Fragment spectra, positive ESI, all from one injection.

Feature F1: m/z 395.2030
# DOMINANT, 60-100%
86.0965 [C5H12N+],128.1073 [C7H14NO+]
# MAJOR, 25-60%
136.0761 [C8H10NO+],275.1602 [C12H23N2O5+]
# MINOR, 5-25%
70.0656 [C4H8N+],72.0810 [C4H10N+],74.0605 [C3H8NO+],84.0811 [C5H10N+],120.0660 [C4H10NO3+],120.0810 [C8H10N+],129.1107,164.1074 [C10H14NO+],187.1079 [C8H15N2O3+],230.1393 [C11H20NO4+],233.1494 [C10H21N2O4+],249.1597 [C14H21N2O2+],257.1496 [C12H21N2O4+],311.1609 [C15H23N2O5+ (loss of CH8O4)]
Assignment: Best ion formula, uncertain: C16H31N2O9+. RT 1.3 min.

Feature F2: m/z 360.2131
# DOMINANT, 60-100%
86.0965 [C5H12N+]
# MINOR, 5-25%
70.0656 [C4H8N+],72.0811 [C4H10N+],84.0810 [C5H10N+],85.0286 [C4H5O2+],127.0395 [C6H7O3+],129.1024 [C6H13N2O+],136.0764 [C8H10NO+],145.0501 [C6H9O4+],164.1074 [C10H14NO+],169.1340 [C9H17N2O+],199.1808 [C11H23N2O+],200.1287 [C10H18NO3+],203.1035 [C8H15N2O4+],213.1601 [C11H21N2O2+],247.1295 [C10H19N2O5+],307.1651 [C16H23N2O4+ (loss of 2 H2O + NH3)],325.1771 [C16H25N2O5+ (loss of H2O + NH3)]
Assignment: Tentatively Leu-Leu-Asp, CC(C)CC(N)C(=O)NC(CC(C)C)C(=O)NC(CC(=O)O)C(=O)O or a related isomer (C16H29N3O6, [M+H]+). RT 1.3 min.
Chance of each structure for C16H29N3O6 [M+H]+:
  Leu-Leu-Asp, CC(C)CC(N)C(=O)NC(CC(C)C)C(=O)NC(CC(=O)O)C(=O)O, p=0.30
  Leu-Ile-Asp, CCC(C)C(NC(=O)C(N)CC(C)C)C(=O)NC(CC(=O)O)C(=O)O, p=0.07
  Ile-Leu-Asp, CCC(C)C(N)C(=O)NC(CC(C)C)C(=O)NC(CC(=O)O)C(=O)O, p=0.05
  Ile-Ile-Asp, CCC(C)C(N)C(=O)NC(C(=O)NC(CC(=O)O)C(=O)O)C(C)CC, p=0.05
  not listed, p=0.53

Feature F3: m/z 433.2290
# DOMINANT, 60-100%
72.0811 [C4H10N+]
# MAJOR, 25-60%
86.0966 [C5H12N+],217.0818 [C8H13N2O5+]
# MINOR, 5-25%
70.0655 [C4H8N+],74.0603 [C3H8NO+],84.0445 [C4H6NO+],91.8883,101.0711 [C4H9N2O+],110.0715 [C5H8N3+],129.1027 [C6H13N2O+],132.1022 [C6H14NO2+],136.0622,143.1184 [C7H15N2O+],171.0766 [C7H11N2O3+],187.1447 [C9H19N2O2+],215.1395 [C10H19N2O3+],217.1552 [C10H21N2O3+],231.0969
Assignment: Ion C18H33N4O8+, likely [M+H]+ of C18H32N4O8; structure open. RT 1.3 min.

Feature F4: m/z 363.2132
# DOMINANT, 60-100%
309.1810 [C16H25N2O4+ (loss of 3 H2O)]
# MAJOR, 25-60%
72.0810 [C4H10N+],86.0601 [C4H8NO+],86.0966 [C5H12N+],128.1072 [C7H14NO+],150.0916 [C9H12NO+],186.1129 [C9H16NO3+],245.1498 [C11H21N2O4+]
# MINOR, 5-25%
84.0810 [C5H10N+],91.8879,120.0809 [C8H10N+],132.1024 [C6H14NO2+],152.1073 [C9H14NO+],155.0817 [C7H11N2O2+],171.0761 [C7H11N2O3+],217.1369,281.1498 [C14H21N2O4+ (loss of C2H10O3)],310.1837
Assignment: Ion C16H31N2O7+, likely [M+H]+ of C16H30N2O7; structure open. RT 1.4 min.

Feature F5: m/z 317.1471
# DOMINANT, 60-100%
317.1470 [C15H22N2NaO4+ precursor]
# MAJOR, 25-60%
70.0654 [C4H8N+],86.0965 [C5H12N+],157.0971 [C7H13N2O2+],204.0633 [C9H11NNaO3+]
# MINOR, 5-25%
72.0810 [C4H10N+],84.0810 [C5H10N+],110.0716,116.0712 [C5H10NO2+],132.1025 [C6H14NO2+],154.0840 [C6H13NNaO2+],158.0926,173.1289 [C8H17N2O2+],185.0928 [C8H13N2O3+],199.1812,205.0672,216.1228 [C10H18NO4+],229.1546 [C11H21N2O3+ (loss of C4HNaO)]
Assignment: Tentatively H-Leu-Tyr-OH, CC(C)CC(N)C(=O)NC(Cc1ccc(O)cc1)C(=O)O or a related isomer (C15H22N2O4, [M+Na]+). RT 1.4 min.

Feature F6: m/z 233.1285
# DOMINANT, 60-100%
102.0551 [C4H8NO2+ from *C(C(=O)O)N(C)C],188.0710 [C11H10NO2+ (loss of C2H7N)]
# MAJOR, 25-60%
146.0603 [C9H8NO+ (loss of C4H9NO)]
# MINOR, 5-25%
189.0744,233.1286 [C13H17N2O2+ precursor]
# TRACE, 0-5%
103.0584
Assignment: Likely 2-(dimethylamino)-3-(1H-indol-3-yl)propanoic acid, CN(C)C(Cc1c[nH]c2ccccc12)C(=O)O (C13H16N2O2, [M+H]+). RT 1.5 min.
Chance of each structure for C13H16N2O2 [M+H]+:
  2-(dimethylamino)-3-(1H-indol-3-yl)propanoic acid, CN(C)C(Cc1c[nH]c2ccccc12)C(=O)O, p=0.71
  not listed, p=0.29

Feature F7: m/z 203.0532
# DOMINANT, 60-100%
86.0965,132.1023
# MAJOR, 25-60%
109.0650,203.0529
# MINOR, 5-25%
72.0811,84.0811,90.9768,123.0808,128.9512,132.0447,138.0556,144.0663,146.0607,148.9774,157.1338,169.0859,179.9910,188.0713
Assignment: Low-mass fragments fit 138.0556 C7H8NO2+. No confident formula. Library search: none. RT 1.5 min.

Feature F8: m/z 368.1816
# DOMINANT, 60-100%
223.1079 [C11H15N2O3+]
# MAJOR, 25-60%
136.0762 [C8H10NO+]
# MINOR, 5-25%
60.0449 [C2H6NO+],69.0747,70.0655 [C4H8N+],72.0811 [C4H10N+],84.0809 [C5H10N+],85.0286 [C4H5O2+],86.0965 [C5H12N+],87.0555 [C3H7N2O+],110.0713 [C5H8N3+],151.9780,171.8198,178.0866 [C10H12NO2+],180.1410,251.1025 [C12H15N2O4+],255.8633
# TRACE, 0-5%
76.0110
Assignment: Likely Ser-Tyr-Val, CC(C)C(NC(=O)C(Cc1ccc(O)cc1)NC(=O)C(N)CO)C(=O)O or a close isomer (C17H25N3O6, [M+H]+). RT 1.5 min.
Chance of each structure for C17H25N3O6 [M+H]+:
  Ser-Tyr-Val, CC(C)C(NC(=O)C(Cc1ccc(O)cc1)NC(=O)C(N)CO)C(=O)O, p=0.71
  Tyr-Ser-Val, CC(C)C(NC(=O)C(CO)NC(=O)C(N)Cc1ccc(O)cc1)C(=O)O, p=0.07
  not listed, p=0.22

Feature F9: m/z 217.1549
# DOMINANT, 60-100%
72.0811 [C4H10N+]
# MAJOR, 25-60%
86.0965 [C5H12N+]
# MINOR, 5-25%
55.0548 [C4H7+],60.0449 [C2H6NO+],73.0845,74.0603 [C3H8NO+],91.8896,118.0865 [C5H12NO2+ (loss of C5H9NO)],130.0504 [C5H8NO3+ (loss of C5H13N)],154.9422,165.0914,172.0968 [C8H14NO3+ (loss of C2H7N)],172.9527,173.1285 [C8H17N2O2+ (loss of C2H4O)],183.1018,190.9625,194.9440,217.1552 [C10H21N2O3+ precursor]
Assignment: Ion C10H21N2O3+, likely [M+H]+ of C10H20N2O3; structure open. RT 1.5 min.
Chance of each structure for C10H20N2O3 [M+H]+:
  Valylvaline, CC(C)C(N)C(=O)NC(C(=O)O)C(C)C, p=0.13
  2-[[(2S)-2-amino-3-methylbutanoyl]amino]pentanoic acid, CCCC(NC(=O)C(N)C(C)C)C(=O)O, p=0.09
  2-(2-aminopentanoylamino)-3-methylbutanoic acid, CCCC(N)C(=O)NC(C(=O)O)C(C)C, p=0.08
  2-[[(2S)-2-aminopentanoyl]amino]pentanoic acid, CCCC(N)C(=O)NC(CCC)C(=O)O, p=0.03
  not listed, p=0.67

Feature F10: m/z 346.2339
# DOMINANT, 60-100%
86.0965 [C5H12N+]
# MAJOR, 25-60%
199.1810 [C11H23N2O+]
# MINOR, 5-25%
70.0654 [C4H8N+],72.0810 [C4H10N+],87.0999,200.1844,215.1392 [C10H19N2O3+],227.1756 [C12H23N2O2+],233.1495 [C10H21N2O4+],247.1113,328.2230 [C16H30N3O4+ (loss of H2O)]
# TRACE, 0-5%
228.1792
Assignment: Tentatively Leu-Leu-Thr, CC(C)CC(N)C(=O)NC(CC(C)C)C(=O)NC(C(=O)O)C(C)O or a related isomer (C16H31N3O5, [M+H]+). RT 1.6 min.

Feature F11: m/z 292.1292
# DOMINANT, 60-100%
188.0710 [C11H10NO2+]
# MAJOR, 25-60%
205.0975 [C11H13N2O2+ (loss of C3H5NO2)]
# MINOR, 5-25%
60.0448 [C2H6NO+],72.0811 [C4H10N+],115.0505 [C4H7N2O2+],120.0811 [C8H10N+],130.0655 [C9H8N+],132.0811 [C9H10N+],146.0603 [C9H8NO+],159.0918 [C10H11N2+],189.0744,246.1237 [C13H16N3O2+ (loss of CH2O2)],292.1288 [C14H18N3O4+ precursor]
# TRACE, 0-5%
70.0655 [C4H8N+],86.0966 [C5H12N+],187.0876 [C11H11N2O+]
Assignment: Likely NC(CO)C(=O)NC(Cc1c[nH]c2ccccc12)C(=O)O or a close isomer (C14H17N3O4, [M+H]+). RT 1.6 min.
Chance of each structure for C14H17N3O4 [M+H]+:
  NC(CO)C(=O)NC(Cc1c[nH]c2ccccc12)C(=O)O, p=0.71
  not listed, p=0.29

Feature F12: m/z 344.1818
# DOMINANT, 60-100%
70.0655 [C4H8N+],86.0965 [C5H12N+]
# MAJOR, 25-60%
185.0925 [C8H13N2O3+],199.1447 [C10H19N2O2+],199.1807 [C11H23N2O+]
# MINOR, 5-25%
72.0810 [C4H10N+],84.0808 [C5H10N+],89.0598 [C4H9O2+],112.1122 [C7H14N+],116.0709 [C5H10NO2+],129.1026 [C6H13N2O+],133.0864 [C6H13O3+],136.0762 [C8H10NO+],213.0870 [C9H13N2O4+],215.1394 [C10H19N2O3+],227.1394 [C11H19N2O3+],229.1548 [C11H21N2O3+],232.1405
Assignment: Ion C15H26N3O6+, likely [M+H]+ of C15H25N3O6; structure open. RT 1.7 min.
Chance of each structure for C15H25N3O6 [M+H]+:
  Asp-Pro-Ile, CCC(C)C(NC(=O)C1CCCN1C(=O)C(N)CC(=O)O)C(=O)O, p=0.32
  Asp-Leu-Pro, CC(C)CC(NC(=O)C(N)CC(=O)O)C(=O)N1CCCC1C(=O)O, p=0.09
  Pro-Asp-Ile, CCC(C)C(NC(=O)C(CC(=O)O)NC(=O)C1CCCN1)C(=O)O, p=0.08
  Asp-Pro-Leu, CC(C)CC(NC(=O)C1CCCN1C(=O)C(N)CC(=O)O)C(=O)O, p=0.05
  not listed, p=0.46

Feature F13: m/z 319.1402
# DOMINANT, 60-100%
188.0710 [C11H10NO2+]
# MAJOR, 25-60%
130.0653 [C9H8N+],136.0761 [C8H10NO+],285.0875
# MINOR, 5-25%
70.0654 [C4H8N+],72.0811 [C4H10N+],84.0810 [C5H10N+],86.0965 [C5H12N+],87.0555 [C3H7N2O+],146.0603 [C9H8NO+],159.0918 [C10H11N2+],173.0924 [C7H13N2O3+],189.0748,205.0979 [C11H13N2O2+],243.0762 [C13H11N2O3+ (loss of C2H8N2O)],284.1036 [C15H14N3O3+ (loss of H2O + NH3)],302.1130 [C15H16N3O4+ (loss of NH3)],319.1418 [C15H19N4O4+ precursor]
Assignment: Likely Asn-Trp, NC(=O)CC(N)C(=O)NC(Cc1c[nH]c2ccccc12)C(=O)O or a close isomer (C15H18N4O4, [M+H]+). RT 1.8 min.
Chance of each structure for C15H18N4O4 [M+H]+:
  Asn-Trp, NC(=O)CC(N)C(=O)NC(Cc1c[nH]c2ccccc12)C(=O)O, p=0.72
  not listed, p=0.28

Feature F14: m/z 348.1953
# DOMINANT, 60-100%
72.0811 [C4H10N+],171.1494 [C9H19N2O+]
# MAJOR, 25-60%
199.1445 [C10H19N2O2+]
# MINOR, 5-25%
70.0654 [C4H8N+],86.0966 [C5H12N+],150.0586 [C5H12NO2S+],172.1526,205.0977,249.1273 [C10H21N2O3S+ (loss of C5H9NO)]
# TRACE, 0-5%
84.0810 [C5H10N+],126.0553 [C6H8NO2+],145.9122,188.0710 [C11H10NO2+]
Assignment: Tentatively Val-Val-Met, CSCCC(NC(=O)C(NC(=O)C(N)C(C)C)C(C)C)C(=O)O or a related isomer (C15H29N3O4S, [M+H]+). RT 1.8 min.
Chance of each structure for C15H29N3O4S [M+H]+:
  Val-Val-Met, CSCCC(NC(=O)C(NC(=O)C(N)C(C)C)C(C)C)C(=O)O, p=0.54
  not listed, p=0.46

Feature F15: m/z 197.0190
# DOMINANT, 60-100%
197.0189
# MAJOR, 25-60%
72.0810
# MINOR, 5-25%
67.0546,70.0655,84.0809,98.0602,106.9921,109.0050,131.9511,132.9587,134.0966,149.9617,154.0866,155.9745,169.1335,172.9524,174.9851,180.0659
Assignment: No confident formula. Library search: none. RT 1.8 min.

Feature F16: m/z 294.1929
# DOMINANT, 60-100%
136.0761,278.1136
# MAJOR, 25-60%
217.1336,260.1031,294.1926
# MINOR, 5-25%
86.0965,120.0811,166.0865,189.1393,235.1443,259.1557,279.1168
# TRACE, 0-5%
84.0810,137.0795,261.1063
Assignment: Low-mass fragments fit 120.0811 C8H10N+, 86.0965 C5H12N+. No confident formula. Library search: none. RT 1.8 min.

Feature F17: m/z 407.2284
# DOMINANT, 60-100%
86.0965 [C5H12N+],120.0811 [C8H10N+],130.0502 [C5H8NO3+],147.0767 [C5H11N2O3+]
# MAJOR, 25-60%
233.1649 [C14H21N2O+]
# MINOR, 5-25%
70.0655 [C4H8N+],72.0811 [C4H10N+],84.0446 [C4H6NO+],84.0809 [C5H10N+],121.0844,136.0762 [C8H10NO+],164.1072 [C10H14NO+],210.1134 [C11H16NO3+],234.1684,261.1603 [C15H21N2O2+],277.1902,323.1968 [C17H27N2O4+ (loss of C3H4N2O)],371.2180
Assignment: Tentatively Phe-Leu-Gln, CC(C)CC(NC(=O)C(N)Cc1ccccc1)C(=O)NC(CCC(N)=O)C(=O)O or a related isomer (C20H30N4O5, [M+H]+). RT 1.8 min.
Chance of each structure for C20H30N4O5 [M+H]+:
  Phe-Leu-Gln, CC(C)CC(NC(=O)C(N)Cc1ccccc1)C(=O)NC(CCC(N)=O)C(=O)O, p=0.11
  not listed, p=0.89

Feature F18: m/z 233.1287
# DOMINANT, 60-100%
102.0551 [C4H8NO2+],188.0710 [C11H10NO2+ (loss of C2H7N)]
# MAJOR, 25-60%
104.0707 [C4H10NO2+],146.0603 [C9H8NO+ (loss of C4H9NO)]
# MINOR, 5-25%
60.0449 [C2H6NO+],72.0811 [C4H10N+],74.0603 [C3H8NO+],86.0965 [C5H12N+],113.9639,132.1023,146.1178,173.1287,189.0741,193.9303,233.1287 [C13H17N2O2+ precursor]
# TRACE, 0-5%
103.0585,144.0813 [C10H10N+ (loss of C3H7NO2)],211.9409
Assignment: Ion C13H17N2O2+, likely [M+H]+ of C13H16N2O2; structure open. RT 1.8 min.
Chance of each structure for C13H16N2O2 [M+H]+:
  2-(dimethylamino)-3-(1H-indol-3-yl)propanoic acid, CN(C)C(Cc1c[nH]c2ccccc12)C(=O)O, p=0.12
  not listed, p=0.88

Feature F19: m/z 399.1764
# DOMINANT, 60-100%
70.0655 [C4H8N+],86.0601 [C4H8NO+],166.0865 [C9H12NO2+],279.1340 [C14H19N2O4+]
# MAJOR, 25-60%
86.0966 [C5H12N+],120.0811 [C8H10N+],187.1080 [C8H15N2O3+],229.1548 [C11H21N2O3+],237.1236 [C12H17N2O3+],315.1341 [C17H19N2O4+ (loss of CH8O4)]
# MINOR, 5-25%
58.0656 [C3H8N+],71.0859 [C5H11+],72.0812 [C4H10N+],84.0810 [C5H10N+],111.0442 [C6H7O2+],225.1714,233.1286 [C13H17N2O2+],261.1234 [C14H17N2O3+]
Assignment: Ion C18H27N2O8+, likely [M+H]+ of C18H26N2O8; structure open. RT 1.8 min.
Chance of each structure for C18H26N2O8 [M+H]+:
  CC(NC1OC(CO)C(O)C(O)C1O)C(=O)NC(Cc1ccccc1)C(=O)O (in silico), p=0.12
  not listed, p=0.88

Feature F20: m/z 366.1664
# DOMINANT, 60-100%
120.0810 [C8H10N+]
# MAJOR, 25-60%
72.0811 [C4H10N+],219.1494 [C13H19N2O+]
# MINOR, 5-25%
70.0655 [C4H8N+],84.0811 [C5H10N+],86.0966 [C5H12N+],102.0552 [C4H8NO2+],121.0845,129.1029 [C6H13N2O+],136.0762 [C8H10NO+],148.1124 [C10H14N+],166.0868 [C9H12NO2+],173.0925 [C7H13N2O3+],201.0880 [C8H13N2O4+],203.1033 [C8H15N2O4+],247.1438 [C14H19N2O2+],268.1267,302.1505 [C16H20N3O3+ (loss of CH2O2 + H2O)]
Assignment: Tentatively Glu-Ala-Phe, CC(NC(=O)C(N)CCC(=O)O)C(=O)NC(Cc1ccccc1)C(=O)O or a related isomer (C17H23N3O6, [M+H]+). RT 1.9 min.
Chance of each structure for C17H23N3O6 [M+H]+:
  Glu-Ala-Phe, CC(NC(=O)C(N)CCC(=O)O)C(=O)NC(Cc1ccccc1)C(=O)O, p=0.42
  not listed, p=0.58

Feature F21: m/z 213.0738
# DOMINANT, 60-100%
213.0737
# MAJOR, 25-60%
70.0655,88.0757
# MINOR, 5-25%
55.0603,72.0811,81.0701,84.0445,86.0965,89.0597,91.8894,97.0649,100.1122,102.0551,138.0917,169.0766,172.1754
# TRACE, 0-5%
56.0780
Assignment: Low-mass fragments fit 102.0551 C4H8NO2+, 97.0649 C6H9O+, 89.0597 C4H9O2+, 84.0445 C4H6NO+, 81.0701 C6H9+, 70.0655 C4H8N+. No confident formula. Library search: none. RT 2.0 min.

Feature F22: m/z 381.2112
# DOMINANT, 60-100%
110.0715 [C5H8N3+]
# MAJOR, 25-60%
70.0655 [C4H8N+],72.0811 [C4H10N+],86.0965 [C5H12N+],223.1555 [C11H19N4O+],251.1503 [C12H19N4O2+],282.1428 [C11H21N3NaO4+ (loss of C5H9NO)],381.2110 [C16H30N4NaO5+ precursor]
# MINOR, 5-25%
84.0809 [C5H10N+],120.0810 [C8H10N+],123.0530 [C4H8N2NaO+],129.1026 [C6H13N2O+],136.0762 [C8H10NO+],169.0587 [C5H10N2NaO3+],171.1494 [C9H19N2O+],178.1342 [C10H16N3+],268.1268 [C10H19N3NaO4+],283.1461
Assignment: Ion C16H30N4NaO5+, likely [M+Na]+ of C16H30N4O5; structure open. RT 2.1 min.
Chance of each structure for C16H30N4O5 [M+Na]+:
  Ile-Gln-Val, CCC(C)C(N)C(=O)NC(CCC(N)=O)C(=O)NC(C(=O)O)C(C)C, p=0.14
  Leu-Gln-Val, CC(C)CC(N)C(=O)NC(CCC(N)=O)C(=O)NC(C(=O)O)C(C)C, p=0.03
  not listed, p=0.83

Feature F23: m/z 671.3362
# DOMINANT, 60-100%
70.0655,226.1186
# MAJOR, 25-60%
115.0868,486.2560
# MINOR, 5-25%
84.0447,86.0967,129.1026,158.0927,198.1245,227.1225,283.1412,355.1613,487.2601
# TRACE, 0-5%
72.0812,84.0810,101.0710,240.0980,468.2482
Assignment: Low-mass fragments fit 158.0927 C6H12N3O2+, 129.1026 C6H13N2O+, 115.0868 C5H11N2O+, 86.0967 C5H12N+, 84.0447 C4H6NO+, 70.0655 C4H8N+. No confident formula. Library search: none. RT 2.1 min.

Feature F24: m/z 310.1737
# DOMINANT, 60-100%
310.1738 [C13H25N3NaO4+ precursor]
# MAJOR, 25-60%
197.0901 [C7H14N2NaO3+]
# MINOR, 5-25%
70.0654 [C4H8N+],84.0809 [C5H10N+],86.0966 [C5H12N+],120.0810 [C8H10N+],129.1025 [C6H13N2O+],154.0840 [C6H13NNaO2+],211.1055 [C8H16N2NaO3+ (loss of C5H9NO)]
# TRACE, 0-5%
72.0811 [C4H10N+],74.0603 [C3H8NO+],98.0214 [C2H5NNaO2+],136.0760 [C8H10NO+],140.0685 [C5H11NNaO2+],146.0271,158.0813 [C7H12NO3+],198.0937
Assignment: Ion C13H25N3NaO4+, likely [M+Na]+ of C13H25N3O4; structure open. RT 2.1 min.
Chance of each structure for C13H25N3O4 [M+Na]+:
  Ile-Gly-Val, CCC(C)C(N)C(=O)NCC(=O)NC(C(=O)O)C(C)C, p=0.12
  not listed, p=0.88

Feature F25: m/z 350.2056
# DOMINANT, 60-100%
70.0655 [C4H8N+],86.0965 [C5H12N+],173.1287 [C8H17N2O2+],350.2050 [C16H29N3NaO4+ precursor]
# MAJOR, 25-60%
157.0972 [C7H13N2O2+]
# MINOR, 5-25%
72.0811 [C4H10N+],84.0809 [C5H10N+],120.0810 [C8H10N+],129.1026 [C6H13N2O+],136.0762 [C8H10NO+],138.0528 [C5H9NNaO2+],143.1182 [C7H15N2O+],150.0586,185.0924 [C8H13N2O3+],201.1239 [C9H17N2O3+],237.1211 [C10H18N2NaO3+],251.1367 [C11H20N2NaO3+ (loss of C5H9NO)],263.1391 [C14H19N2O3+ (loss of C2H10NNaO)]
Assignment: Ion C16H29N3NaO4+, likely [M+Na]+ of C16H29N3O4; structure open. RT 2.2 min.
